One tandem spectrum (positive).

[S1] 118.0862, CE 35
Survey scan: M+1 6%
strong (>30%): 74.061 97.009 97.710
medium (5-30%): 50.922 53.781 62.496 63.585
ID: The ion is C5H12NO2+. A better scan would help confirm this. Much of the strong signal is not assigned to this ion. Retention 16.0 min.

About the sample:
Species: Mus musculus
Instrument: Thermo Q Exactive Orbitrap
Health: normal pregnancy (euglycemic)
Material: maternal serum
Time: embryonic day 15
Treatment: 13C-glucose infusion of dam for 3 hours
Genotype: wild type dam
Sample: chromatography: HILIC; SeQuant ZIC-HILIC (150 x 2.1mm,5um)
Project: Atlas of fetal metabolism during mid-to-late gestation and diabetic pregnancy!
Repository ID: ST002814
